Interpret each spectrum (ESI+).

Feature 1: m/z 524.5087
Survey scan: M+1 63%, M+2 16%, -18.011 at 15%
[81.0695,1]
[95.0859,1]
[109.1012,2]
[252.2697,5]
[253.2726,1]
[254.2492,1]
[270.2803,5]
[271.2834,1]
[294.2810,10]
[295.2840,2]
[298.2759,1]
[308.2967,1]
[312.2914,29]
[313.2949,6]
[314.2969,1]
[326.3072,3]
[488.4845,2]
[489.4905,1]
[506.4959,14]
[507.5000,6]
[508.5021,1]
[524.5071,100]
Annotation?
C33H66NO3+; most likely C33H67NO4 as [M+H-H2O]+. No structure assigned. Estimated probability 0.84. RT 13.9 min.
Peak formulas, by exact mass: 524.5071: precursor | 506.4959: C33H64NO2+ | 488.4845: C33H62NO+ | 326.3072: C20H40NO2+ | 312.2914: C19H38NO2+ | 298.2759: C18H36NO2+ | 294.2810: C19H36NO+ | 270.2803: C17H36NO+ | 254.2492: C16H32NO+ | 252.2697: C17H34N+ | 109.1012: C8H13+ | 95.0859: C7H11+

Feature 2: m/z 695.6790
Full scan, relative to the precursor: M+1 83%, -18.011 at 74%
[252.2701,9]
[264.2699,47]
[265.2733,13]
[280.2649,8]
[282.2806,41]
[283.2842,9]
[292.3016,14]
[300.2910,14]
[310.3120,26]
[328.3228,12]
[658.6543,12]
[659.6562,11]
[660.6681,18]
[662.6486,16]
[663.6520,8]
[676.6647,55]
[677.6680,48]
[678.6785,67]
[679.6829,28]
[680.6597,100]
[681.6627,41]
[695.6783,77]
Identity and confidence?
Likely the lipid Cer 44:1;O3 (C44H87NO4, [M+H]+). The selected precursor is its M+1 isotope peak. Estimated probability 0.77. RT 13.9 min.

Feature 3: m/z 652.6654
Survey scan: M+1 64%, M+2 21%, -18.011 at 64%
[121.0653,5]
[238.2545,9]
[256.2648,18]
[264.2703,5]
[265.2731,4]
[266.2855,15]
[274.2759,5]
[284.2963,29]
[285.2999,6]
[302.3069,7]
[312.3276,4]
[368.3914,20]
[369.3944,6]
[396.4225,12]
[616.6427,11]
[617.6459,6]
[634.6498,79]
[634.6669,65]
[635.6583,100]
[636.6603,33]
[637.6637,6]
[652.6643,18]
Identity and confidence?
C42H86NO3+; most likely C42H85NO3 as [M+H]+. No structure assigned. Likely class: Sphingolipids. Estimated probability 1.00. RT 14.0 min.
Peak formulas, by exact mass: 652.6643: precursor | 634.6498: C42H84NO2+ | 616.6427: C42H82NO+ | 396.4225: C26H54NO+ | 368.3914: C24H50NO+ | 312.3276: C20H42NO+ | 302.3069: C18H40NO2+ | 284.2963: C18H38NO+ | 274.2759: C16H36NO2+ | 266.2855: C18H36N+ | 264.2703: C18H34N+ | 256.2648: C16H34NO+ | 238.2545: C16H32N+ | 121.0653: C8H9O+

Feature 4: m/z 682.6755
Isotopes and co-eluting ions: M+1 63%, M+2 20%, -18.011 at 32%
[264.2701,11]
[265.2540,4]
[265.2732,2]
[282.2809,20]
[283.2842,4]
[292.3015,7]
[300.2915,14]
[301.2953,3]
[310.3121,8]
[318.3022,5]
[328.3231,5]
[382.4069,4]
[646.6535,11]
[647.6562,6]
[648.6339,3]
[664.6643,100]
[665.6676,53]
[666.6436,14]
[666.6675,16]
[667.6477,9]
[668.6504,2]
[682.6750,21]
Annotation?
A weak lead: Cer 43:0;O3, C43H87NO4, [M+H]+. Estimated probability 0.50. RT 14.0 min.
Peak formulas, by exact mass: 682.6750: precursor | 666.6436: C42H84NO4+ | 664.6643: C43H86NO3+ | 646.6535: C43H84NO2+ | 382.4069: C25H52NO+ | 328.3231: C20H42NO2+ | 318.3022: C18H40NO3+ | 310.3121: C20H40NO+ | 300.2915: C18H38NO2+ | 292.3015: C20H38N+ | 282.2809: C18H36NO+ | 264.2701: C18H34N+

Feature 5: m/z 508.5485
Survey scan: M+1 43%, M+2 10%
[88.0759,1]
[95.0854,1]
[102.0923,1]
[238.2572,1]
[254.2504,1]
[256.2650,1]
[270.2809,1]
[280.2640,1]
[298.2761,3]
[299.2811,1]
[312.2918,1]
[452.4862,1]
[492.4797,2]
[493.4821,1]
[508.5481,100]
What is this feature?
Neutral losses: C4H8 to 452.4862. Small ions: 102.0923 C5H12NO+, 95.0854 C7H11+, 88.0759 C4H10NO+. No formula scored well. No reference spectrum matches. RT 14.0 min.

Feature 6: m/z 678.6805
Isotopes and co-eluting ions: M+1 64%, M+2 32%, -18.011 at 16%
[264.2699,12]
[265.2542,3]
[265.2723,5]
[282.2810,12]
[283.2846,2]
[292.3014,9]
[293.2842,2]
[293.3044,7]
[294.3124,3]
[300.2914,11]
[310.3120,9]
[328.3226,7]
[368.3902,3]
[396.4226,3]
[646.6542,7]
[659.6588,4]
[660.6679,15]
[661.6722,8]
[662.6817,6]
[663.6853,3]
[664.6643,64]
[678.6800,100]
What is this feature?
Ion formula probably C44H88NO3+. Estimated probability 0.84. RT 14.0 min.
Peak formulas, by exact mass: 678.6800: precursor | 664.6643: C43H86NO3+ | 660.6679: C44H86NO2+ | 646.6542: C43H84NO2+ | 396.4226: C26H54NO+ | 368.3902: C24H50NO+ | 328.3226: C20H42NO2+ | 310.3120: C20H40NO+ | 300.2914: C18H38NO2+ | 292.3014: C20H38N+ | 282.2810: C18H36NO+ | 265.2542: C18H33O+ | 264.2699: C18H34N+

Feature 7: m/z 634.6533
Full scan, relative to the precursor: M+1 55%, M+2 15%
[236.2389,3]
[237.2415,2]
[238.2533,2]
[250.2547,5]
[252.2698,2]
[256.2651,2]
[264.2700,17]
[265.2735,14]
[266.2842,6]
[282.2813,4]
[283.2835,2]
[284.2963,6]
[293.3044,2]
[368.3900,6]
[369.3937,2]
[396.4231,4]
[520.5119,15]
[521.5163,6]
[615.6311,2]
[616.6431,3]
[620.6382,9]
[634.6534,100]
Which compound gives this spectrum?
Ion formula probably C42H84NO2+. Estimated probability 0.71. RT 14.0 min.
Peak formulas, by exact mass: 634.6534: precursor | 620.6382: C41H82NO2+ | 616.6431: C42H82NO+ | 520.5119: C34H66NO2+ | 396.4231: C26H54NO+ | 368.3900: C24H50NO+ | 284.2963: C18H38NO+ | 282.2813: C18H36NO+ | 266.2842: C18H36N+ | 264.2700: C18H34N+ | 256.2651: C16H34NO+ | 252.2698: C17H34N+ | 250.2547: C17H32N+ | 238.2533: C16H32N+ | 236.2389: C16H30N+

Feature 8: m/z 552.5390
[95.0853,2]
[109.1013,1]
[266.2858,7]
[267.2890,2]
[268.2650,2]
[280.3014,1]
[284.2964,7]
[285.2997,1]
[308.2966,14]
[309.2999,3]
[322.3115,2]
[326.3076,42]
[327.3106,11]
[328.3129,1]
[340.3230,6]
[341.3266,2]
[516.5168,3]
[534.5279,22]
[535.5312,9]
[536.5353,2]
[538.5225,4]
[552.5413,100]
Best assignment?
Neutral losses: H2O to 534.5279. Candidate ion formulas, none certain: C35H70NO3+, score 0.97. The first would be C35H69NO3 as [M+H]+. If C35H70NO3+: peaks explained: 538.5225 C34H68NO3+, 534.5279 C35H68NO2+, 516.5168 C35H66NO+, 340.3230 C21H42NO2+, 326.3076 C20H40NO2+, 322.3115 C21H40NO+, 308.2966 C20H38NO+, 284.2964 C18H38NO+, 268.2650 C17H34NO+, 266.2858 C18H36N+, 95.0853 C7H11+. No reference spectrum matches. The spectrum may be mixed. RT 14.1 min.

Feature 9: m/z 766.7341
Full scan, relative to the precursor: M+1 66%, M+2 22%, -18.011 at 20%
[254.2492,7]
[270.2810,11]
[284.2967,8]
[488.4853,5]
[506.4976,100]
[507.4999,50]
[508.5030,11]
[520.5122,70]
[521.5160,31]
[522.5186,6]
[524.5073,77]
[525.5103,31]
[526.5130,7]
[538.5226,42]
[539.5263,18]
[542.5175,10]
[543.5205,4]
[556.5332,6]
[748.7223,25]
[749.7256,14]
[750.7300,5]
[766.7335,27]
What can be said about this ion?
[M+H]+ of C48H95NO5; a weak lead is CCCCCCCCCCCCCCCC(O)C(CO)NC(=O)CC(CCCCCCCCCCCCC)OC(=O)CCCCCCCCCCCCC or something close to it. Likely class: Fatty Acyls. Estimated probability 0.52. RT 14.1 min.
Possible structures for C48H95NO5 [M+H]+ (probability): CCCCCCCCCCCCCCCC(O)C(CO)NC(=O)CC(CCCCCCCCCCCCC)OC(=O)CCCCCCCCCCCCC (0.26) | none of these (0.74)
Peak formulas, by exact mass: 766.7335: precursor | 748.7223: C48H94NO4+ | 556.5332: C34H70NO4+ | 542.5175: C33H68NO4+ | 538.5226: C34H68NO3+ | 524.5073: C33H66NO3+ | 520.5122: C34H66NO2+ | 506.4976: C33H64NO2+ | 284.2967: C18H38NO+ | 270.2810: C17H36NO+ | 254.2492: C16H32NO+

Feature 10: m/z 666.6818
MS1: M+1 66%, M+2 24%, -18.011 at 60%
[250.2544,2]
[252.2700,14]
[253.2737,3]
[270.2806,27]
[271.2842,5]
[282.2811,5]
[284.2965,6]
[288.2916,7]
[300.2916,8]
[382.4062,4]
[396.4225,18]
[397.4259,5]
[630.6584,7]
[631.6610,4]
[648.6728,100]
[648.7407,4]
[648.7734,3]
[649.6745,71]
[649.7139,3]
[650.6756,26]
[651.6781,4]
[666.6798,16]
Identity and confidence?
The ion is C43H88NO3+. Likely class: Sphingolipids. Estimated probability 1.00. RT 14.1 min.
Peak formulas, by exact mass: 666.6798: precursor | 630.6584: C43H84NO+ | 396.4225: C26H54NO+ | 300.2916: C18H38NO2+ | 288.2916: C17H38NO2+ | 284.2965: C18H38NO+ | 282.2811: C18H36NO+ | 270.2806: C17H36NO+ | 252.2700: C17H34N+

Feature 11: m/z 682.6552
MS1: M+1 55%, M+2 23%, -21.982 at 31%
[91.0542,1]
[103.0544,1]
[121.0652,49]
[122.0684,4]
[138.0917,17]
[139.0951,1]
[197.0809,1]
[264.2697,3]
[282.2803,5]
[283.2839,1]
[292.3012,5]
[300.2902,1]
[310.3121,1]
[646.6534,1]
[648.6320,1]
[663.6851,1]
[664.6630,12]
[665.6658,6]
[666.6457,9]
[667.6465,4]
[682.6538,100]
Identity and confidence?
No formula scored well. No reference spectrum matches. RT 14.1 min.

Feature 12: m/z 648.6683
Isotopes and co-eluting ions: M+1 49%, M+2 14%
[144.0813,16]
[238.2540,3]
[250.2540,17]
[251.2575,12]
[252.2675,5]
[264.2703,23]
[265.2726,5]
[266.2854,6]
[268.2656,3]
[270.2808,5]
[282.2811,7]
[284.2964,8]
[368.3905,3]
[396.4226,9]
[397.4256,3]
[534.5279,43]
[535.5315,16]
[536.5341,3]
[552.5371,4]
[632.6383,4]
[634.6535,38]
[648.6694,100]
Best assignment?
Ion formula probably C43H86NO2+. Estimated probability 0.75. RT 14.2 min.
Peak formulas, by exact mass: 648.6694: precursor | 634.6535: C42H84NO2+ | 632.6383: C42H82NO2+ | 534.5279: C35H68NO2+ | 396.4226: C26H54NO+ | 368.3905: C24H50NO+ | 284.2964: C18H38NO+ | 282.2811: C18H36NO+ | 270.2808: C17H36NO+ | 268.2656: C17H34NO+ | 266.2854: C18H36N+ | 264.2703: C18H34N+ | 250.2540: C17H32N+ | 238.2540: C16H32N+

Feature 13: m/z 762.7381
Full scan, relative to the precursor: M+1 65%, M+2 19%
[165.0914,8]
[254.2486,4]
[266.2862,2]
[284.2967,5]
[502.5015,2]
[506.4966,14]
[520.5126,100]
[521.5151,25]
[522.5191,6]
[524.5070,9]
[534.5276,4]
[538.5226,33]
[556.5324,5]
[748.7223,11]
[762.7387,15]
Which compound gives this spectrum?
[M+H-H2O]+ of C49H97NO5; a weak lead is CCCCCCCCCCCCCCCC(O)C(CO)NC(=O)CC(CCCCCCCCCCCCC)OC(=O)CCCCCCCCCCCCCC or something close to it. Likely class: Fatty Acyls. This ion alone may not settle the call. Estimated probability 0.50. RT 14.2 min.
Peak formulas, by exact mass: 762.7387: precursor | 748.7223: C48H94NO4+ | 556.5324: C34H70NO4+ | 538.5226: C34H68NO3+ | 524.5070: C33H66NO3+ | 520.5126: C34H66NO2+ | 506.4966: C33H64NO2+ | 284.2967: C18H38NO+ | 165.0914: C10H13O2+

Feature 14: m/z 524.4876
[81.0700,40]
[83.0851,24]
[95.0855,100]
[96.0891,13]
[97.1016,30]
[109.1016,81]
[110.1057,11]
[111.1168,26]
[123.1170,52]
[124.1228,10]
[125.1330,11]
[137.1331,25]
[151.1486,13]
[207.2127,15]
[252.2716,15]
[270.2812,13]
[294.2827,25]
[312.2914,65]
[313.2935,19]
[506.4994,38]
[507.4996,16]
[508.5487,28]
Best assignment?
Small ions: 151.1486 C11H19+, 137.1331 C10H17+, 125.1330 C9H17+, 123.1170 C9H15+, 111.1168 C8H15+, 109.1016 C8H13+, 97.1016 C7H13+, 95.0855 C7H11+, 83.0851 C6H11+, 81.0700 C6H9+. No formula scored well. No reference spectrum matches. RT 14.2 min.

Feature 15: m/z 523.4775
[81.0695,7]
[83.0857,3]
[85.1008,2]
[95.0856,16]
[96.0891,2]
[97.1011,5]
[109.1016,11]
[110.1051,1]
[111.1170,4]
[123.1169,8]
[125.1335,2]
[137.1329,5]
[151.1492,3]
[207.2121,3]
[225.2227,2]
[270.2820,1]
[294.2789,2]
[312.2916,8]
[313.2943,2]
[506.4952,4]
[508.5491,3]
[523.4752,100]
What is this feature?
Ion formula probably C33H63O4+. This scan alone may not settle the call. Estimated probability 0.76. RT 14.2 min.
Peak formulas, by exact mass: 523.4752: precursor | 225.2227: C15H29O+ | 207.2121: C15H27+ | 151.1492: C11H19+ | 137.1329: C10H17+ | 125.1335: C9H17+ | 123.1169: C9H15+ | 111.1170: C8H15+ | 109.1016: C8H13+ | 97.1011: C7H13+ | 95.0856: C7H11+ | 85.1008: C6H13+ | 83.0857: C6H11+ | 81.0695: C6H9+

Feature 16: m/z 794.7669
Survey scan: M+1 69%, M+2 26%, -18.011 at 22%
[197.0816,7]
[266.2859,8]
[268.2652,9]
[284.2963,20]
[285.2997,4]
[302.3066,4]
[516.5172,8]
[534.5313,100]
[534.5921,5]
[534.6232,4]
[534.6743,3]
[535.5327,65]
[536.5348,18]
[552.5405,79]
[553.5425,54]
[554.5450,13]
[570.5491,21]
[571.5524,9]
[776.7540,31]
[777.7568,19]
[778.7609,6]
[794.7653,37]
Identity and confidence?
The ion is C50H100NO5+. Likely class: Fatty Acyls. Estimated probability 0.96. RT 14.2 min.
Peak formulas, by exact mass: 794.7653: precursor | 776.7540: C50H98NO4+ | 570.5491: C35H72NO4+ | 552.5405: C35H70NO3+ | 284.2963: C18H38NO+ | 268.2652: C17H34NO+ | 266.2859: C18H36N+ | 197.0816: C10H13O4+

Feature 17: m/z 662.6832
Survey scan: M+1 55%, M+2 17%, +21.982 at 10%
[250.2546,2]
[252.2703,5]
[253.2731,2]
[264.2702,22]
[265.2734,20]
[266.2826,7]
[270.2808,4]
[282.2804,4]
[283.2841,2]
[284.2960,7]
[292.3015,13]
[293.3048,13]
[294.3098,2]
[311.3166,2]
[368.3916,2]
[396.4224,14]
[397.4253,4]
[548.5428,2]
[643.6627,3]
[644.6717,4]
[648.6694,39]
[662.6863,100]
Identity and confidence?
Ion formula probably C44H88NO2+. Estimated probability 0.77. RT 14.2 min.
Peak formulas, by exact mass: 662.6863: precursor | 648.6694: C43H86NO2+ | 644.6717: C44H86NO+ | 548.5428: C36H70NO2+ | 396.4224: C26H54NO+ | 368.3916: C24H50NO+ | 292.3015: C20H38N+ | 284.2960: C18H38NO+ | 282.2804: C18H36NO+ | 270.2808: C17H36NO+ | 264.2702: C18H34N+ | 252.2703: C17H34N+ | 250.2546: C17H32N+

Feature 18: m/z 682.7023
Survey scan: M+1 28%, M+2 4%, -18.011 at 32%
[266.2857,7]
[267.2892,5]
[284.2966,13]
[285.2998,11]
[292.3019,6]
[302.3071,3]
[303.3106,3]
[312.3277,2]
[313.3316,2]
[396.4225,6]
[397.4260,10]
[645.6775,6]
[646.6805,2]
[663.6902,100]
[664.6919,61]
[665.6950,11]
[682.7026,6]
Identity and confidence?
Likely the lipid Cer 44:0;O2 (C44H89NO3, [M+H]+). The selected precursor is its M+2 isotope peak. Estimated probability 0.81. RT 14.3 min.

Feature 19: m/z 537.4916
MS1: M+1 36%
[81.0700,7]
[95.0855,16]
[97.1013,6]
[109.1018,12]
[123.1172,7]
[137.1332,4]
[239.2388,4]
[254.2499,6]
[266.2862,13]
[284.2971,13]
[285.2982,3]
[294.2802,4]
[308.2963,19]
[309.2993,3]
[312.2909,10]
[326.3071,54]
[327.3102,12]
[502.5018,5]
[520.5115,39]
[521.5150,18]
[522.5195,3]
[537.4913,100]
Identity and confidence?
Ion formula probably C34H65O4+. The call may need more than this one scan. RT 14.3 min.

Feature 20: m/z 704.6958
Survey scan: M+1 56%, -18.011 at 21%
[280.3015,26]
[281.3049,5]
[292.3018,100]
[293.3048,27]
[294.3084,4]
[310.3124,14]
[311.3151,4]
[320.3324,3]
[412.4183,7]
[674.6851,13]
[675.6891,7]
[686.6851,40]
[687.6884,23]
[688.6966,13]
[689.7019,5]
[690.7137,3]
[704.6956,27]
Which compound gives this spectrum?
A weak lead: Cer 46:2;O2, C46H89NO3, [M+H]+. Estimated probability 0.53. RT 14.3 min.
Peak formulas, by exact mass: 704.6956: precursor | 686.6851: C46H88NO2+ | 674.6851: C45H88NO2+ | 412.4183: C26H54NO2+ | 310.3124: C20H40NO+ | 292.3018: C20H38N+ | 280.3015: C19H38N+

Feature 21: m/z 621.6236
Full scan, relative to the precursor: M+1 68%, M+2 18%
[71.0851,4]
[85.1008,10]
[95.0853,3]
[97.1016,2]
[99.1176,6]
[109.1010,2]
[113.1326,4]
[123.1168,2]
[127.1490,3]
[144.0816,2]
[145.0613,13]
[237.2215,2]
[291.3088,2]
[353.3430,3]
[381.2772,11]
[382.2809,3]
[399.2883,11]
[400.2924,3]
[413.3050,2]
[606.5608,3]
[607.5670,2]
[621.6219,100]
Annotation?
Small ions: 144.0816 C10H10N+, 127.1490 C9H19+, 123.1168 C9H15+, 113.1326 C8H17+, 109.1010 C8H13+, 99.1176 C7H15+, 97.1016 C7H13+, 95.0853 C7H11+, 85.1008 C6H13+, 71.0851 C5H11+. No formula scored well. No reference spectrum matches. RT 14.4 min.

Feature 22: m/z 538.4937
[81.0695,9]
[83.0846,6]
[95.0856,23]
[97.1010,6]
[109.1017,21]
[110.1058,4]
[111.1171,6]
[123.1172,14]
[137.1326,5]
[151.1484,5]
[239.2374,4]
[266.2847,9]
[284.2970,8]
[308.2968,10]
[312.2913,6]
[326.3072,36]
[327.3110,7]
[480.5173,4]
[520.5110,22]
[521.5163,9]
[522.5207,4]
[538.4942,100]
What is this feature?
Ion formula probably C34H65O4+. The selected precursor is its M+1 isotope peak. The spectrum may be mixed. RT 14.4 min.
